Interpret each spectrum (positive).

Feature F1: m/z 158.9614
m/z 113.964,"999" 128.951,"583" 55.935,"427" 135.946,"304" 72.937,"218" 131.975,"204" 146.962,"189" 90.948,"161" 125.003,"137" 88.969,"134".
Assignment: Reads as inorganic or metal-containing ion. (p = 0.80). tR 0.1 min.

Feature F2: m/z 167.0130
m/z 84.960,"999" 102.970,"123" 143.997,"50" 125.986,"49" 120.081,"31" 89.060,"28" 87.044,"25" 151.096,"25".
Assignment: Reads as inorganic or metal-containing ion. (p = 0.80). tR 0.1 min.

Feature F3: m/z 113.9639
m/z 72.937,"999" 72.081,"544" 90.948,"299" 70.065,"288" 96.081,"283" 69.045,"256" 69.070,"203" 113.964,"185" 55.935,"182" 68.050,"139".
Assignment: Reads as iron adduct ion (FeC2H4NO+). This scan alone may not settle the call. (p = 0.95). tR 0.1 min.

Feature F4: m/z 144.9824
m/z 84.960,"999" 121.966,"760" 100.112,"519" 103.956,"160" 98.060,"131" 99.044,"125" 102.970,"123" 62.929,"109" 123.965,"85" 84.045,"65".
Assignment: Reads as inorganic or metal-containing ion. (p = 0.80). tR 0.1 min.

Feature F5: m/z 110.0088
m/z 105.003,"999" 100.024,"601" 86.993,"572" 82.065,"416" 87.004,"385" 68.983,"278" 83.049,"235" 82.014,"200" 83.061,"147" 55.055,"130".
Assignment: Reads as magnesium adduct ion (MgC3H4NO2+). (p = 0.96). tR 0.1 min.

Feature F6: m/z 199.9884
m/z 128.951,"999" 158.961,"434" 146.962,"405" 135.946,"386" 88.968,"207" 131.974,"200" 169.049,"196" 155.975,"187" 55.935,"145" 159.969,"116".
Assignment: Reads as inorganic or metal-containing ion. (p = 0.80). tR 0.1 min.

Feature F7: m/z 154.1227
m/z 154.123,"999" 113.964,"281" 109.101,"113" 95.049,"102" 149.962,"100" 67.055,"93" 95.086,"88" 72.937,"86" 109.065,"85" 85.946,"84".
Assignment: Tentative composition C9H16NO+. tR 0.1 min.

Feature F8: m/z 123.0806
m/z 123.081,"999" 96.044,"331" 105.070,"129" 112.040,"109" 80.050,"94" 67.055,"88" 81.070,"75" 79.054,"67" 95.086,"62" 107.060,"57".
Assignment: Composition C8H11O+; not identified further. tR 0.1 min.

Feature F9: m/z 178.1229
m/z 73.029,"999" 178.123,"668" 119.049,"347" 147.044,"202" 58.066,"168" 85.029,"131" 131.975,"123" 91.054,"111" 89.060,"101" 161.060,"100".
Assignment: Tentative composition C11H16NO+. Some main peaks are unassigned, so the spectrum may be mixed. tR 0.1 min.

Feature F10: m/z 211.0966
m/z 149.060,"999" [C9H9O2+ (*CCOC(=O)c1ccccc1)] 105.034,"618" [C7H5O+ benzoyl] 87.044,"170" [C4H7O2+ (loss of C7H8O2)] 89.060,"121" [C4H9O2+ (*CCOCCO)] 151.040,"109" [C8H7O3+ (loss of C3H8O)] 150.063,"93" 133.101,"91" [C10H13+ (loss of CH2O4)] 109.065,"81" [C7H9O+ (loss of C4H6O3)] 195.124,"75" 137.060,"67" [C8H9O2+ (*COC(=O)c1ccccc1)].
Assignment: [M+H]+ of C11H14O4, probably 2-(2-Hydroxyethoxy)ethyl benzoate, O=C(OCCOCCO)c1ccccc1. (p = 0.72). tR 0.1 min.
Chance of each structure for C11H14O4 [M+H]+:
2-(2-Hydroxyethoxy)ethyl benzoate, O=C(OCCOCCO)c1ccccc1: 0.72
none of these: 0.28

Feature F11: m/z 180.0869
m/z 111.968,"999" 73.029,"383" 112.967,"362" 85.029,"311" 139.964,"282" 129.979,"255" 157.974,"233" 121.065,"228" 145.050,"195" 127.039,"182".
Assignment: Ion C6H14NO5+, likely [M+NH4]+ of C6H10O5; structure open. Some main peaks are unassigned, so the spectrum may be mixed. tR 0.2 min.

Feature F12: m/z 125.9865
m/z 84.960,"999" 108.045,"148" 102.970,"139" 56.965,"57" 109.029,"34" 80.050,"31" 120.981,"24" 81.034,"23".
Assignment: Reads as calcium adduct ion (CaC3H4NO2+). (p = 0.65). tR 0.2 min.

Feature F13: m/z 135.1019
m/z 73.065,"999" [C4H9O+ (loss of C2H6O2)] 89.060,"155" [C4H9O2+ (loss of C2H6O)] 91.054,"135" 55.935,"119" 73.029,"105" [C3H5O2+ (loss of C3H10O)] 90.948,"60" 74.068,"57" 59.050,"40" [C3H7O+ (loss of C3H8O2)] 93.070,"35" 118.065,"31".
Assignment: [M+H]+ of C6H14O3; best candidate, uncertain: 2-(2-Ethoxyethoxy)ethanol, CCOCCOCCO. Likely class: Organooxygen compounds. (p = 0.51). tR 0.2 min.
Chance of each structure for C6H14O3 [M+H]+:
2-(2-Ethoxyethoxy)ethanol, CCOCCOCCO: 0.51
none of these: 0.49

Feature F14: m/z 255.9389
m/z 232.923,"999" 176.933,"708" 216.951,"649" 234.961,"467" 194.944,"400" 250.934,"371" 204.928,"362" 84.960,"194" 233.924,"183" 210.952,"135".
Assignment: Reads as inorganic or metal-containing ion. (p = 0.80). tR 0.2 min.

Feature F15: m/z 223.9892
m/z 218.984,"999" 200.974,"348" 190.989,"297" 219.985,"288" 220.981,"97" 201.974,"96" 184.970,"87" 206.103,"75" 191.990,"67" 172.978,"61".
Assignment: Reads as metal adduct ion. (p = 0.58). tR 0.2 min.

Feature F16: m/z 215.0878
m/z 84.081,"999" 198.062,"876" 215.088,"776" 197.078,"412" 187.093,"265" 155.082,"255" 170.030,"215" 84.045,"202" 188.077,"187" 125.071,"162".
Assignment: Neutral losses: NH3 to 198.062, H2O to 197.078, CO to 187.093, C2H7N to 170.030. No confident formula. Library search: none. tR 0.2 min.

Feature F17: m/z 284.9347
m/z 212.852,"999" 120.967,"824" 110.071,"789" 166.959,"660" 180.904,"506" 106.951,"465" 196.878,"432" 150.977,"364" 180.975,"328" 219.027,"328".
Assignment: Reads as inorganic or metal-containing ion. (p = 0.80). tR 0.2 min.

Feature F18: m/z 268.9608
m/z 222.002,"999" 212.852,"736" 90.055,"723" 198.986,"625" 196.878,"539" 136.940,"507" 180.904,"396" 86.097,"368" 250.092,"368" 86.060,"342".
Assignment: No confident formula. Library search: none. tR 0.2 min.

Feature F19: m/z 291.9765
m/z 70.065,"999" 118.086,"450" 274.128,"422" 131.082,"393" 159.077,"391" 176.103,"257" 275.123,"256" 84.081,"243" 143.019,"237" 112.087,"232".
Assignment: Fragments with one fitting formula: 84.081 C5H10N+, 70.065 C4H8N+. No confident formula. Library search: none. tR 0.2 min.

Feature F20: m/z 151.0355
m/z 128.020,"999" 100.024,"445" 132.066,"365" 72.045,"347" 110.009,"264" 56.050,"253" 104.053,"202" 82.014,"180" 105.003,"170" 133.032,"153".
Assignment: Reads as magnesium adduct ion (MgC5H7N2O2+). This scan alone may not settle the call. (p = 0.77). tR 0.2 min.

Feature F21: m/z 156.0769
m/z 110.071,"999" [C5H8N3+ histidine immonium] 156.077,"209" [C6H10N3O2+ precursor] 137.071,"204" 95.060,"183" [C5H7N2+ (loss of CH3NO2)] 139.087,"95" 111.075,"63" 83.061,"36" 111.055,"30" 138.055,"28" 111.092,"27".
Assignment: [M+H]+ of C6H9N3O2, probably histidine, NC(Cc1c[nH]cn1)C(=O)O. (p = 0.83). tR 0.2 min.
Chance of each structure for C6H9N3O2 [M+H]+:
histidine, NC(Cc1c[nH]cn1)C(=O)O: 0.83
none of these: 0.17

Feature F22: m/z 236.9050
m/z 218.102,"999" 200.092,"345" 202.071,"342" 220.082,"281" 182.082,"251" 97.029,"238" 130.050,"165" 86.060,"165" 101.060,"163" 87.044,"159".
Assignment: No confident formula. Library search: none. tR 0.3 min.

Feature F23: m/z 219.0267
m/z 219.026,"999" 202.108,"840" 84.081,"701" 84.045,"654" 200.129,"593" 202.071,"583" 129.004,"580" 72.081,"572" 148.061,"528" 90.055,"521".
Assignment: Fragments with one fitting formula: 90.055 C3H8NO2+, 84.045 C4H6NO+. No confident formula. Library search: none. tR 0.3 min.

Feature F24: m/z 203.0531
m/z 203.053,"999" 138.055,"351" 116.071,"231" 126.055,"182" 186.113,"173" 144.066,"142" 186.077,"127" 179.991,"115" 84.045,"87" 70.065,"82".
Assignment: Fragments with one fitting formula: 138.055 C7H8NO2+, 126.055 C6H8NO2+, 84.045 C4H6NO+. No confident formula. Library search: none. tR 0.3 min.

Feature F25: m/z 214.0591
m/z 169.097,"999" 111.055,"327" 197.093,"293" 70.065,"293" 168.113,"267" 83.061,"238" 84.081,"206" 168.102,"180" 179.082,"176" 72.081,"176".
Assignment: Tentative composition C6H13KN3O3+. This scan alone may not settle the call. tR 0.3 min.

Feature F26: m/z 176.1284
m/z 176.128,"999" [C8H18NO3+ precursor] 159.077,"484" 140.107,"425" [C8H14NO+ (loss of 2 H2O)] 70.065,"365" [C4H8N+ (loss of C4H10O3)] 113.071,"284" 101.060,"272" [C5H9O2+ (loss of C3H9NO)] 117.055,"250" [C5H9O3+ (loss of C3H9N)] 112.112,"139" [C7H14N+ (loss of CH2O2 + H2O)] 158.118,"135" [C8H16NO2+ (loss of H2O)] 116.071,"134" [C5H10NO2+ (loss of C3H8O)].
Assignment: Ion C8H18NO3+, likely [M+H]+ of C8H17NO3; structure open. (p = 0.98). tR 0.3 min.
Chance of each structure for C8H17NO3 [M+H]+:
5-(2-hydroxypropylamino)pentanoic acid, CC(O)CNCCCCC(=O)O: 0.24
5-(3-hydroxypropylamino)pentanoic acid, O=C(O)CCCCNCCCO: 0.04
none of these: 0.72

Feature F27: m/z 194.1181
m/z 148.076,"999" [C9H10NO+ (loss of C2H6O)] 194.118,"569" [C11H16NO2+ precursor] 149.079,"98" 87.044,"61" [C4H7O2+ (loss of C7H9N)] 101.060,"48" [C5H9O2+ (loss of C6H7N)] 70.065,"42" [C4H8N+ (loss of C7H8O2)] 96.044,"40" 107.073,"36" 109.076,"32" 89.060,"28".
Assignment: Ion C11H16NO2+, likely [M+H]+ of C11H15NO2; structure open. (p = 0.85). tR 0.3 min.
Chance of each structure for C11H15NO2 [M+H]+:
Ethyl 2-(ethylamino)benzoate, CCNc1ccccc1C(=O)OCC: 0.16
none of these: 0.84

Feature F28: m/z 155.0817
m/z 110.071,"999" 137.071,"561" [C7H9N2O+ (loss of H2O)] 155.082,"294" [C7H11N2O2+ precursor] 95.060,"233" [C5H7N2+ (loss of C2H4O2)] 72.081,"131" [C4H10N+ (loss of C3HNO2)] 138.055,"111" [C7H8NO2+ (loss of NH3)] 138.092,"87" 136.076,"73" 129.102,"63" 109.076,"61" [C6H9N2+ (loss of CH2O2)].
Assignment: Ion C7H11N2O2+, likely [M+H]+ of C7H10N2O2; structure open. (p = 0.92). tR 0.3 min.

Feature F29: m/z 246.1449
m/z 200.129,"999" 183.113,"800" [C9H15N2O2+ (loss of CH5NO2)] 72.081,"636" [C4H10N+ (loss of C6H10N2O4)] 86.097,"554" [C5H12N+ (loss of C5H8N2O4)] 229.118,"440" [C10H17N2O4+ (loss of NH3)] 228.123,"406" 118.086,"404" [C5H12NO2+ (loss of C5H8N2O2)] 84.045,"359" [C4H6NO+ (loss of C6H14N2O3)] 129.102,"345" [C6H13N2O+ (loss of C4H7NO3)] 182.118,"240".
Assignment: Ion C10H20N3O4+, likely [M+H]+ of C10H19N3O4; structure open. Likely class: Carboxylic acids and derivatives. (p = 0.95). tR 0.4 min.
Chance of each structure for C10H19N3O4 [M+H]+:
Glutaminyl-Valine, CC(C)C(NC(=O)C(N)CCC(N)=O)C(=O)O: 0.14
none of these: 0.86

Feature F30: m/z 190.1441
m/z 190.144,"999" [C9H20NO3+ precursor] 130.050,"496" 131.071,"452" [C6H11O3+ (loss of C3H9N)] 103.039,"384" [C4H7O3+ (loss of C5H13N)] 144.102,"177" [C7H14NO2+ (loss of C2H6O)] 84.045,"144" [C4H6NO+ (loss of C5H14O2)] 101.060,"127" [C5H9O2+ (loss of C4H11NO)] 72.081,"113" [C4H10N+ (loss of C5H10O3)] 154.123,"113" [C9H16NO+ (loss of 2 H2O)] 172.133,"102" [C9H18NO2+ (loss of H2O)].
Assignment: Composition C9H20NO3+; not identified further. (p = 0.97). tR 0.4 min.
Chance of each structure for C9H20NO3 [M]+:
[(2R)-4-ethoxy-2-hydroxy-4-oxobutyl]-trimethylazanium, CCOC(=O)CC(O)C[N+](C)(C)C: 0.39
none of these: 0.61

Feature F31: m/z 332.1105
m/z 72.081,"999" [C4H10N+] 332.111,"689" [C15H19NNaO6+ precursor] 86.097,"644" [C5H12N+] 132.102,"566" [C6H14NO2+] 171.149,"496" 149.060,"463" [C9H9O2+ (loss of C6H10NNaO4)] 116.071,"346" [C5H10NO2+] 129.103,"301" 84.081,"235" [C5H10N+] 199.144,"229".
Assignment: Tentative composition C15H19NNaO6+. This ion alone may not settle the call. (p = 0.60). tR 0.4 min.

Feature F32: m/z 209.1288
m/z 109.076,"999" [C6H9N2+ (loss of C5H8O2)] 101.060,"915" [C5H9O2+ (loss of C6H8N2)] 162.092,"783" [C10H12NO+ (loss of CH5NO)] 209.129,"747" [C11H17N2O2+ precursor] 55.055,"476" [C4H7+ (loss of C7H10N2O2)] 163.095,"301" 83.049,"192" [C5H7O+ (loss of C6H10N2O)] 150.055,"112" [C8H8NO2+ (loss of C3H9N)] 145.065,"108" [C10H9O+ (loss of CH8N2O)] 87.044,"95" [C4H7O2+ (loss of C7H10N2)].
Assignment: Tentative composition C11H17N2O2+. (p = 0.84). tR 0.4 min.

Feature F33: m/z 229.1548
m/z 229.155,"999" [C11H21N2O3+ precursor] 70.065,"131" [C4H8N+ (loss of C7H13NO3)] 142.087,"125" [C7H12NO2+ (loss of C4H9NO)] 211.108,"40" 98.060,"39" [C5H8NO+ (loss of C6H13NO2)] 86.060,"38" [C4H8NO+ (loss of C7H13NO2)] 60.081,"32" [C3H10N+ (loss of C8H11NO3)] 100.076,"31" [C5H10NO+ (loss of C6H11NO2)] 193.098,"29" 183.113,"27" [C9H15N2O2+ (loss of C2H6O)].
Assignment: Ion C11H21N2O3+, likely [M+H]+ of C11H20N2O3; structure open. (p = 0.82). tR 0.4 min.

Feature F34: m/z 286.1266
m/z 286.127,"999" [C11H21NNaO6+ precursor] 211.108,"487" 269.113,"349" 196.095,"324" [C8H15NNaO3+ (loss of C3H6O3)] 70.066,"233" [C4H8N+] 140.071,"168" [C7H10NO2+ (loss of C4H11NaO4)] 154.084,"124" [C6H13NNaO2+ (loss of C5H8O4)] 171.051,"122" 113.021,"117" [C3H6NaO3+ (loss of C8H15NO3)] 241.118,"112".
Assignment: Composition C11H21NNaO6+; not identified further. This ion alone may not settle the call. (p = 0.97). tR 0.4 min.

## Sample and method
Organism: Homo sapiens
MS platform: Q Exactive
Study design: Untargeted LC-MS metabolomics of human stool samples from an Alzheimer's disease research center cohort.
Material: stool
Data set: U19 Stanford ADRC Samples
Tags: metabolomics, stool samples
